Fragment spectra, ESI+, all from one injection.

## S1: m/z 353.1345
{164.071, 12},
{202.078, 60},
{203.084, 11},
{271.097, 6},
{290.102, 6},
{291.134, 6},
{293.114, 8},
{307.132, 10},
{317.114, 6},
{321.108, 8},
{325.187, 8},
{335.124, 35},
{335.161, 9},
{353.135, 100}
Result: Best ion formula, uncertain: C16H21N2O7+. The call may need more than this one scan. Retention 2.6 min.

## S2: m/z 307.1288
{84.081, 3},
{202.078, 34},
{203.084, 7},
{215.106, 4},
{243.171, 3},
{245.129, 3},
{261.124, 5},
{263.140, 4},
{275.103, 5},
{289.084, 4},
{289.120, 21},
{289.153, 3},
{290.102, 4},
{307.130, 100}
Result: Best ion formula, uncertain: C15H19N2O5+. Retention 2.6 min.

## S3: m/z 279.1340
{127.039, 2} C6H7O3+,
{163.087, 14} C9H11N2O+,
{177.102, 3} C10H13N2O+,
{179.081, 2} C9H11N2O2+,
{202.078, 21},
{203.085, 6},
{233.080, 2} C13H13O4+ (CH6N2 lost),
{233.128, 2} C13H17N2O2+ (CH2O2 lost),
{247.108, 13} C13H15N2O3+ (CH4O lost),
{261.050, 2},
{261.087, 3},
{261.124, 13} C14H17N2O3+ (H2O lost),
{262.107, 2} C14H16NO4+ (NH3 lost),
{279.134, 100} precursor
Result: Best ion formula, uncertain: C14H19N2O4+. The call may need more than this one scan. Retention 2.5 min.

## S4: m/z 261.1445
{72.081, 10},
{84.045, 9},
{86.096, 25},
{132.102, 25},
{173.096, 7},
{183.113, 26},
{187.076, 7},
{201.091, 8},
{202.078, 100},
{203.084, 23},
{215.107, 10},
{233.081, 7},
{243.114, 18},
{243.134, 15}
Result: Ion C11H21N2O5+, likely [M+H]+ of C11H20N2O5; structure open. Retention 2.6 min.

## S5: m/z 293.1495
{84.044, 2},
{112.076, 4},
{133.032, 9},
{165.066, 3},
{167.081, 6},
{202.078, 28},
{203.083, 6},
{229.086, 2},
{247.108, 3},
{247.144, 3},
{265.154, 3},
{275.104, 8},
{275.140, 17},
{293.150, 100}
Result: Best ion formula, uncertain: C15H21N2O4+. Retention 2.6 min.

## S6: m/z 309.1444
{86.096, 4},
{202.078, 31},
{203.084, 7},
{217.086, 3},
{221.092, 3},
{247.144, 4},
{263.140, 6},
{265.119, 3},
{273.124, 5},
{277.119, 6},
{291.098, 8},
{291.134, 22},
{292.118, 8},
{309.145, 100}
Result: Best ion formula, uncertain: C15H21N2O5+. Retention 2.6 min.

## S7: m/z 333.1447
{86.096, 2} C5H12N+,
{102.055, 2} C4H8NO2+,
{201.091, 2} C13H13O2+,
{202.078, 28},
{203.086, 6},
{241.086, 2} C15H13O3+ (C2H8N2O2 lost),
{242.105, 2},
{259.097, 2} C15H15O4+ (C2H6N2O lost),
{283.108, 2} C16H15N2O3+ (CH6O2 lost),
{301.119, 14} C16H17N2O4+ (CH4O lost),
{315.099, 2},
{315.135, 17},
{315.172, 2},
{333.145, 100} precursor
Result: Best ion formula, uncertain: C17H21N2O5+. Retention 2.6 min.

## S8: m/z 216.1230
{60.044, 6} C2H6NO+,
{86.096, 9} C5H12N+,
{97.065, 44} C6H9O+,
{125.060, 58} C7H9O2+ (C3H9NO2 lost),
{142.086, 21} C7H12NO2+ (C3H6O2 lost),
{156.102, 16} C8H14NO2+ (C2H4O2 lost),
{157.086, 8} C8H13O3+ (C2H5NO lost),
{166.086, 10} C9H12NO2+ (CH6O2 lost),
{184.097, 39} C9H14NO3+ (CH4O lost),
{198.112, 15} C10H16NO3+ (H2O lost),
{202.078, 67},
{202.107, 14} C9H16NO4+ (CH2 lost),
{203.083, 14},
{216.123, 100} precursor
Result: Ion formula C10H18NO4+; adduct and structure open. Retention 2.6 min.

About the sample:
Listed for the study as a whole: Synechococcus, environmental samples
Acquired on: Orbitrap Exploris 480
Preparation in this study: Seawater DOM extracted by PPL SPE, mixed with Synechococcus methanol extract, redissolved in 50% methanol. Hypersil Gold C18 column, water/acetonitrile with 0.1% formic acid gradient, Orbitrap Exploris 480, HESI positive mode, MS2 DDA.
Sample: method: Pos mode, MS2, Orbitrap Exploris 480, C18; material: marine DOM extract only
Title: DOM Interlab Ring Trial LCMS - Lab 26
Repository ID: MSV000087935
